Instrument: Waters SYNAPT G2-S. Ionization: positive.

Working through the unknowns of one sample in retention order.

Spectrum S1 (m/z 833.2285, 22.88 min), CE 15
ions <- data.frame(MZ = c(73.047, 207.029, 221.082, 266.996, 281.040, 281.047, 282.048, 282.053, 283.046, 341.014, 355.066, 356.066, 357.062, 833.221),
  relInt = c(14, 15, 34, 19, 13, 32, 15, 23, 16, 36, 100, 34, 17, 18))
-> Likely siloxane background ion. This scan alone may not settle the call. Confidence 0.93.

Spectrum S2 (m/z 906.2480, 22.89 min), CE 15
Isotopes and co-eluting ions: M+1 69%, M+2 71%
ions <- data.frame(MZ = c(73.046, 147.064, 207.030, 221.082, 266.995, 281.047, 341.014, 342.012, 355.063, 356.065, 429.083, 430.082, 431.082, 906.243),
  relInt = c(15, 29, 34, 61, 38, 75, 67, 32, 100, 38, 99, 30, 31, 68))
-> Likely siloxane background ion. This scan alone may not settle the call. Confidence 0.93.

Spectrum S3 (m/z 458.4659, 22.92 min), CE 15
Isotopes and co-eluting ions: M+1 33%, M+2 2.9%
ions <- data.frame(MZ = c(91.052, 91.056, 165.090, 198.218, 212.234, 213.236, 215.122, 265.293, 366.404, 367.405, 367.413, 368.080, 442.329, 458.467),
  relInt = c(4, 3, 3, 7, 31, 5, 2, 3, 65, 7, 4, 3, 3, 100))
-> [M]+ of C32H60N; a weak lead is benzyl-didodecyl-methylazanium, CCCCCCCCCCCC[N+](C)(CCCCCCCCCCCC)Cc1ccccc1 or something close to it. This scan alone may not settle the call. Confidence 0.64.
Ranked candidates for C32H60N [M]+: benzyl-didodecyl-methylazanium, CCCCCCCCCCCC[N+](C)(CCCCCCCCCCCC)Cc1ccccc1 64%; other 36%
Fragment ions: 458.467 C32H60N+ (precursor); 366.404 C25H52N+ (loss of C7H8); 212.234 C14H30N+; 198.218 C13H28N+; 91.052 C7H7+

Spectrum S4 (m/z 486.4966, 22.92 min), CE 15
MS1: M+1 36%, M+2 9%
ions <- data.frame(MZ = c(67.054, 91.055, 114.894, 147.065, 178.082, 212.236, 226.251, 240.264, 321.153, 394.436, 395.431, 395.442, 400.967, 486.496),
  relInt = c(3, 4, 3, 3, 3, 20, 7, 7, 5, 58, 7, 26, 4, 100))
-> C34H64N+; most likely C34H64N as [M]+. No structure assigned. This scan alone may not settle the call. Confidence 0.83.
Ranked candidates for C34H64N [M]+: benzyl-methyl-di(tridecyl)azanium, CCCCCCCCCCCCC[N+](C)(CCCCCCCCCCCCC)Cc1ccccc1 16%; CCCCCCCCCCCCCC[N+](C)(CCCCCCCCCCCC)Cc1ccccc1 (in silico) 12%; other 72%
Fragment ions: 486.496 C34H64N+ (precursor); 394.436 C27H56N+ (loss of C7H8); 226.251 C15H32N+; 212.236 C14H30N+; 91.055 C7H7+; 67.054 C5H7+

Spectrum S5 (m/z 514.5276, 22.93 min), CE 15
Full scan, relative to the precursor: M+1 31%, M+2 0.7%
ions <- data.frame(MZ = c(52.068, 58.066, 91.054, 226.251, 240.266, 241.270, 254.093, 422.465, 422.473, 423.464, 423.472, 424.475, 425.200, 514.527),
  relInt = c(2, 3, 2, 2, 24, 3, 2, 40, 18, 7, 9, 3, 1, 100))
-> Tentative composition C36H68N+. This scan alone may not settle the call.

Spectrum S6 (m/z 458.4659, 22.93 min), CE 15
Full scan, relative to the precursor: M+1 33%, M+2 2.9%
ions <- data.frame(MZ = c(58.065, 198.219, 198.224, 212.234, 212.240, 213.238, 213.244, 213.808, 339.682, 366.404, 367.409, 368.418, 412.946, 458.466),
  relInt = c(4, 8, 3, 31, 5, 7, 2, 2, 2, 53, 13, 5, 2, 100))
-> [M]+ of C32H60N; a weak lead is benzyl-didodecyl-methylazanium, CCCCCCCCCCCC[N+](C)(CCCCCCCCCCCC)Cc1ccccc1 or something close to it. This scan alone may not settle the call. Confidence 0.64.
Ranked candidates for C32H60N [M]+: benzyl-didodecyl-methylazanium, CCCCCCCCCCCC[N+](C)(CCCCCCCCCCCC)Cc1ccccc1 64%; other 36%
Fragment ions: 458.466 C32H60N+ (precursor); 366.404 C25H52N+ (loss of C7H8); 198.219 C13H28N+; 58.065 C3H8N+

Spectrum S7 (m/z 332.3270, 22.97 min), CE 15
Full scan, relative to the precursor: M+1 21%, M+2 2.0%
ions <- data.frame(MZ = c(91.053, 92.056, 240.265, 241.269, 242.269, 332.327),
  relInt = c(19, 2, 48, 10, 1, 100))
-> [M]+ of C23H42N; probably Benzyl-dimethyl-tetradecylammonium, CCCCCCCCCCCCCC[N+](C)(C)Cc1ccccc1 or a near isomer. This scan alone may not settle the call. Confidence 0.90.
Ranked candidates for C23H42N [M]+: Benzyl-dimethyl-tetradecylammonium, CCCCCCCCCCCCCC[N+](C)(C)Cc1ccccc1 90%; other 10%
Fragment ions: 332.327 C23H42N+ (precursor); 240.265 C16H34N+ (loss of C7H8); 91.053 C7H7+

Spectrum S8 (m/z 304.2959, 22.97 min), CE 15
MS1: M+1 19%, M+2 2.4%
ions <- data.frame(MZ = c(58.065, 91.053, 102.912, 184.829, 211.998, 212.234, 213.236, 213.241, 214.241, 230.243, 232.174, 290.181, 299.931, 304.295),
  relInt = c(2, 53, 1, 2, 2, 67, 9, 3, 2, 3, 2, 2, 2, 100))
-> Ion formula C21H38N+; adduct and structure open. This scan alone may not settle the call.

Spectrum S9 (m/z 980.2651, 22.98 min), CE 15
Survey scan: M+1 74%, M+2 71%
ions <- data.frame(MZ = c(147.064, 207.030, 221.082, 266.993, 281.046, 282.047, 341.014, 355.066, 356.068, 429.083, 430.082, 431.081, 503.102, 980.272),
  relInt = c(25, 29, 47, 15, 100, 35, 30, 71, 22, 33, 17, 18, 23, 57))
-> Likely siloxane background ion. This scan alone may not settle the call. Confidence 0.93.

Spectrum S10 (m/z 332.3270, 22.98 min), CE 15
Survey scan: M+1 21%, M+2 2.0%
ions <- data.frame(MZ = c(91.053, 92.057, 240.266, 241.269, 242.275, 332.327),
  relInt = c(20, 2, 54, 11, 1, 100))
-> Benzyl-dimethyl-tetradecylammonium, CCCCCCCCCCCCCC[N+](C)(C)Cc1ccccc1 or a close isomer (C23H42N, [M]+). Likely class: Benzene and substituted derivatives. This scan alone may not settle the call. Confidence 0.90.
Ranked candidates for C23H42N [M]+: Benzyl-dimethyl-tetradecylammonium, CCCCCCCCCCCCCC[N+](C)(C)Cc1ccccc1 90%; other 10%
Fragment ions: 332.327 C23H42N+ (precursor); 240.266 C16H34N+ (loss of C7H8); 91.053 C7H7+

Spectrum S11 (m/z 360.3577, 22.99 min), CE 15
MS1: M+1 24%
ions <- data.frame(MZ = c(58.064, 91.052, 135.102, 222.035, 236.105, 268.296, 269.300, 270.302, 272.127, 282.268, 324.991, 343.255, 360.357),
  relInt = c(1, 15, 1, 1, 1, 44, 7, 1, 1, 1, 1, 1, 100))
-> [M]+ of C25H46N; probably Cetalkonium, CCCCCCCCCCCCCCCC[N+](C)(C)Cc1ccccc1 or a near isomer. Confidence 0.80.
Ranked candidates for C25H46N [M]+: Cetalkonium, CCCCCCCCCCCCCCCC[N+](C)(C)Cc1ccccc1 80%; other 20%
Fragment ions: 360.357 C25H46N+ (precursor); 268.296 C18H38N+ (loss of C7H8); 91.052 C7H7+

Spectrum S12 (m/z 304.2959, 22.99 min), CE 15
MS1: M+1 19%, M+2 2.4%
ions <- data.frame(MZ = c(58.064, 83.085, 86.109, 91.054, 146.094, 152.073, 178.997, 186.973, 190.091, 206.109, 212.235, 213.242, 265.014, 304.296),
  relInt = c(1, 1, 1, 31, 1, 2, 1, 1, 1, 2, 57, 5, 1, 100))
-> [M]+ of C21H38N; a weak lead is Benzododecinium, CCCCCCCCCCCC[N+](C)(C)Cc1ccccc1 or something close to it. Confidence 0.63.
Ranked candidates for C21H38N [M]+: Benzododecinium, CCCCCCCCCCCC[N+](C)(C)Cc1ccccc1 63%; other 37%
Fragment ions: 304.296 C21H38N+ (precursor); 212.235 C14H30N+ (loss of C7H8); 91.054 C7H7+

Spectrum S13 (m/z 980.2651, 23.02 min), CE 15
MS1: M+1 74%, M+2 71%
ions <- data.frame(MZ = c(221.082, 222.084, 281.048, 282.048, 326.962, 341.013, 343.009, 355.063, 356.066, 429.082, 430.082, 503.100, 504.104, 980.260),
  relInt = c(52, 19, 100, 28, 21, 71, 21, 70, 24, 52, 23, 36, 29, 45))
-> Likely siloxane background ion. This scan alone may not settle the call. Confidence 0.93.

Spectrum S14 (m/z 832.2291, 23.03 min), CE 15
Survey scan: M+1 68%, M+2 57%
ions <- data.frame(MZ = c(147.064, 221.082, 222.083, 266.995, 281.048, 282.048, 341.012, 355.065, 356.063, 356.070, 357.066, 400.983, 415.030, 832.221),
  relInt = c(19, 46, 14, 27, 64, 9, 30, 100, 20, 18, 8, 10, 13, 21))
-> Likely siloxane background ion. Confidence 0.95.

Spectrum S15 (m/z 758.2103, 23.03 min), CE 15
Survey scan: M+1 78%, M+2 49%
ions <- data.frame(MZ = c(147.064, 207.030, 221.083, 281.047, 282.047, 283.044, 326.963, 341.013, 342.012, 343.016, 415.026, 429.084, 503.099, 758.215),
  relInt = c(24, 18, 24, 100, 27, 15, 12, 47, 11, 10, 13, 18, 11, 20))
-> Likely siloxane background ion. Confidence 0.95.

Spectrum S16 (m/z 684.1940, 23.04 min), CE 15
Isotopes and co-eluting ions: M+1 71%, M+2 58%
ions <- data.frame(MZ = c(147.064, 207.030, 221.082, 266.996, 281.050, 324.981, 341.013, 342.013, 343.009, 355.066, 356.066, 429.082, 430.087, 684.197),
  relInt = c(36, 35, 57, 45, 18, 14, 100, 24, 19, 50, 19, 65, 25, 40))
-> Likely siloxane background ion. This scan alone may not settle the call. Confidence 0.93.

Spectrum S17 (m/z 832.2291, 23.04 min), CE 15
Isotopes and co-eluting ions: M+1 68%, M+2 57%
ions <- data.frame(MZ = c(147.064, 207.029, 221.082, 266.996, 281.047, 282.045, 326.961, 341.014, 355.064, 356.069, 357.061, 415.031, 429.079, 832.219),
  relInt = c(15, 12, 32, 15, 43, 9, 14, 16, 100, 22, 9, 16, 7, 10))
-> Likely siloxane background ion. Confidence 0.95.

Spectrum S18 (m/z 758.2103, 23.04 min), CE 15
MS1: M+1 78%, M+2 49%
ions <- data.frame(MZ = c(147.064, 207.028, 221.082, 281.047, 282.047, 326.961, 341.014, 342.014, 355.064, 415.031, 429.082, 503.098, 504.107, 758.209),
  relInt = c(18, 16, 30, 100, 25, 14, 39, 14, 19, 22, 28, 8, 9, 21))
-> Likely siloxane background ion. This scan alone may not settle the call. Confidence 0.93.

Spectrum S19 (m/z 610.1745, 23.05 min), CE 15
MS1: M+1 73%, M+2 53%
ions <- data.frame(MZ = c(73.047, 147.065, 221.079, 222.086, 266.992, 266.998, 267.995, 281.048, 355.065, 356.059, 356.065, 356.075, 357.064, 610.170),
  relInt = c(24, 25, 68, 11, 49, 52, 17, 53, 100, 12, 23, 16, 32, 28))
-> Likely siloxane background ion. This scan alone may not settle the call. Confidence 0.93.

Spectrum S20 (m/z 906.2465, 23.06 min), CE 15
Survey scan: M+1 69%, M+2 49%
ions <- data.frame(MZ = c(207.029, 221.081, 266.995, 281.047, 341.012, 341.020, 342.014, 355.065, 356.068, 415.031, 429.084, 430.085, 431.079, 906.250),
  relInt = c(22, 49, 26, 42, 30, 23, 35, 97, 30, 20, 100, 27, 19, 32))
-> Likely siloxane background ion. This scan alone may not settle the call. Confidence 0.93.

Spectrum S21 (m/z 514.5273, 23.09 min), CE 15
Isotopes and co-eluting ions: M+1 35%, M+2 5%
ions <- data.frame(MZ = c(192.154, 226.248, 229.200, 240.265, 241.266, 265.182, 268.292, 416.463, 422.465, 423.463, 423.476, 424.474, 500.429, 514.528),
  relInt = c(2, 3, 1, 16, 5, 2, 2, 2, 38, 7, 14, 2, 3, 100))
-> Tentative composition C36H68N+. This scan alone may not settle the call.

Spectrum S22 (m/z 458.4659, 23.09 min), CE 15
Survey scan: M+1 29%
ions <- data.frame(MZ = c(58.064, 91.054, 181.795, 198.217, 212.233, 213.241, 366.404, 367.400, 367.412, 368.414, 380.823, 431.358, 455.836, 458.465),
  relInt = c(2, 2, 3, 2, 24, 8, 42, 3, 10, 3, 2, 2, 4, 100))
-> [M]+ of C32H60N; a weak lead is benzyl-didodecyl-methylazanium, CCCCCCCCCCCC[N+](C)(CCCCCCCCCCCC)Cc1ccccc1 or something close to it. This scan alone may not settle the call. Confidence 0.65.
Ranked candidates for C32H60N [M]+: benzyl-didodecyl-methylazanium, CCCCCCCCCCCC[N+](C)(CCCCCCCCCCCC)Cc1ccccc1 65%; other 35%
Fragment ions: 366.404 C25H52N+ (loss of C7H8); 58.064 C3H8N+

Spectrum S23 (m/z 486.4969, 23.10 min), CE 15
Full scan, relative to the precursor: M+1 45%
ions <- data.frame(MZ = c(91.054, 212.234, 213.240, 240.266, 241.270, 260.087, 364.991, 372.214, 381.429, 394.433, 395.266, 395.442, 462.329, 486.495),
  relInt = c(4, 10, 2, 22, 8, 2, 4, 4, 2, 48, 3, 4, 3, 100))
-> Tentative composition C34H64N+. This scan alone may not settle the call.

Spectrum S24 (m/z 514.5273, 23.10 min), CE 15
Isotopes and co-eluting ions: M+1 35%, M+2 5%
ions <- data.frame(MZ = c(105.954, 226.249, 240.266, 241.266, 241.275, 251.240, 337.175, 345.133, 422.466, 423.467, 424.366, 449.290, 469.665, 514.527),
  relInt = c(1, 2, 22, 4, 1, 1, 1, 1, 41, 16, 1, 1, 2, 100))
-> C36H68N+; most likely C36H68N as [M]+. No structure assigned. This scan alone may not settle the call. Confidence 0.71.
Ranked candidates for C36H68N [M]+: benzyl-methyl-di(tetradecyl)azanium, CCCCCCCCCCCCCC[N+](C)(CCCCCCCCCCCCCC)Cc1ccccc1 26%; CCCCCCCCCCCCCCC[N+](C)(CCCCCCCCCCCCC)Cc1ccccc1 (in silico) 4%; other 70%
Fragment ions: 514.527 C36H68N+ (precursor); 422.466 C29H60N+ (loss of C7H8); 240.266 C16H34N+

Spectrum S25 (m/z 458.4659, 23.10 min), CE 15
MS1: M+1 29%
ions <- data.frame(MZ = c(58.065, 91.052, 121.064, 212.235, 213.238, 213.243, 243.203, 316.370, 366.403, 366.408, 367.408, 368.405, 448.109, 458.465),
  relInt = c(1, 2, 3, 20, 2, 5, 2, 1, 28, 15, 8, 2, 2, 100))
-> Tentative composition C32H60N+. This scan alone may not settle the call. Confidence 0.72.
Fragment ions: 458.465 C32H60N+ (precursor); 366.408 C25H52N+ (loss of C7H8); 212.235 C14H30N+; 91.052 C7H7+; 58.065 C3H8N+

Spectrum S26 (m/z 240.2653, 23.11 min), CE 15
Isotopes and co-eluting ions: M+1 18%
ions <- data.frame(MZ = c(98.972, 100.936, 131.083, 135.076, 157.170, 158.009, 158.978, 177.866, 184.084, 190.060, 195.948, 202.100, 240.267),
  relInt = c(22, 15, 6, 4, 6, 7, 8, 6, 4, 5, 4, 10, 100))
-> Ion formula C16H34N+; adduct and structure open. Possibly formed in the source.

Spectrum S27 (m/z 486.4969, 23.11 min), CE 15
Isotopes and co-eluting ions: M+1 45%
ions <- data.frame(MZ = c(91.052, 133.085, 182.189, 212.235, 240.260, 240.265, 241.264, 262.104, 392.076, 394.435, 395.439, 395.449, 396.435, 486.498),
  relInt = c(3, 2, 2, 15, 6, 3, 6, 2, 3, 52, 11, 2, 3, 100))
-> C34H64N+; most likely C34H64N as [M]+. No structure assigned. This scan alone may not settle the call. Confidence 0.82.
Ranked candidates for C34H64N [M]+: benzyl-methyl-di(tridecyl)azanium, CCCCCCCCCCCCC[N+](C)(CCCCCCCCCCCCC)Cc1ccccc1 16%; CCCCCCCCCCCCCC[N+](C)(CCCCCCCCCCCC)Cc1ccccc1 (in silico) 12%; other 72%
Fragment ions: 486.498 C34H64N+ (precursor); 394.435 C27H56N+ (loss of C7H8); 240.265 C16H34N+; 212.235 C14H30N+; 182.189 C12H24N+; 91.052 C7H7+

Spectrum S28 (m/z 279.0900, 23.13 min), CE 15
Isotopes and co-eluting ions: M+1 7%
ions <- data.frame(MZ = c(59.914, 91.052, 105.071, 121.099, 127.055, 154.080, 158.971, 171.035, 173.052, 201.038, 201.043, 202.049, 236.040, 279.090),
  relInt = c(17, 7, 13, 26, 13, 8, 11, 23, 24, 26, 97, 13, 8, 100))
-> Tentative composition C18H16OP+. Some main peaks are unassigned, so the spectrum may be mixed.

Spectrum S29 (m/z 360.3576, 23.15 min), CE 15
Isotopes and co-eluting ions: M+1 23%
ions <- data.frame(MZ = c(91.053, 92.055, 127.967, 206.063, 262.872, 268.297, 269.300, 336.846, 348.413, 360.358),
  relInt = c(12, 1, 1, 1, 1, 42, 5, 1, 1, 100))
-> [M]+ of C25H46N; probably Cetalkonium, CCCCCCCCCCCCCCCC[N+](C)(C)Cc1ccccc1 or a near isomer. Confidence 0.80.
Ranked candidates for C25H46N [M]+: Cetalkonium, CCCCCCCCCCCCCCCC[N+](C)(C)Cc1ccccc1 80%; other 20%
Fragment ions: 360.358 C25H46N+ (precursor); 268.297 C18H38N+ (loss of C7H8); 91.053 C7H7+
